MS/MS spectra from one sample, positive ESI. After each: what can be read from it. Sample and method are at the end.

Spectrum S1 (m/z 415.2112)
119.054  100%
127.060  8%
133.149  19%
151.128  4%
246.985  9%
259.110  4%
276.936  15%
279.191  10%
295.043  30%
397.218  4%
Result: Best ion formula, uncertain: C24H31O6+. Another ion of the same compound would help confirm this. RT 40.4 min. CE 35.

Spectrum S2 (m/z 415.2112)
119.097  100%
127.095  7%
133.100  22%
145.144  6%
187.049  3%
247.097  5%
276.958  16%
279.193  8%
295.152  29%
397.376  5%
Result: Best ion formula, uncertain: C24H31O6+. Another ion of the same compound would help confirm this. Much of the strong signal is not assigned to this ion. RT 40.4 min. CE 35.

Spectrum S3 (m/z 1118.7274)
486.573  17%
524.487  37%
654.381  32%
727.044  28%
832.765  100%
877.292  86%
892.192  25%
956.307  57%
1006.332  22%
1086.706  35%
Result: Best ion formula, uncertain: C60H96N9O11+. Another ion of the same compound would help confirm this. Much of the strong signal is not assigned to this ion. RT 40.4 min. CE 35.

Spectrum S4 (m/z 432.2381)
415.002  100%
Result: Best ion formula, uncertain: C24H34NO6+. This scan alone may not settle the call. Much of the strong signal is not assigned to this ion. RT 40.4 min. CE 35.

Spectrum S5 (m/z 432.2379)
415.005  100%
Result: Best ion formula, uncertain: C24H34NO6+. This scan alone may not settle the call. Much of the strong signal is not assigned to this ion. RT 40.4 min. CE 35.

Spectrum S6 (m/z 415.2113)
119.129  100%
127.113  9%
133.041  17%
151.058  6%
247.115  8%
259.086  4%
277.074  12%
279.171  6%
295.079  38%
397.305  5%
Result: Best ion formula, uncertain: C24H31O6+. Another ion of the same compound would help confirm this. Much of the strong signal is not assigned to this ion. RT 40.5 min. CE 35.

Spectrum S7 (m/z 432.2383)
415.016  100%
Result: Best ion formula, uncertain: C24H34NO6+. This scan alone may not settle the call. Much of the strong signal is not assigned to this ion. RT 40.5 min. CE 35.

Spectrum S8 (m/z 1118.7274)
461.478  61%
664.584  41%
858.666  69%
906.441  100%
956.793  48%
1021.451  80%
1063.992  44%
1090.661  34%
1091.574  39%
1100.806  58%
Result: Best ion formula, uncertain: C60H96N9O11+. Another ion of the same compound would help confirm this. Much of the strong signal is not assigned to this ion. RT 40.4 min. CE 35.

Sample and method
Organism listed for the study: Brassica oleracea var. capitata
Mass spectrometer: LTQ-FT (Thermo Fisher Scientific)
Sample metadata: cultivar: Kanroku; organism: Brassica oleracea var. capitata; tissue: leaf
Study: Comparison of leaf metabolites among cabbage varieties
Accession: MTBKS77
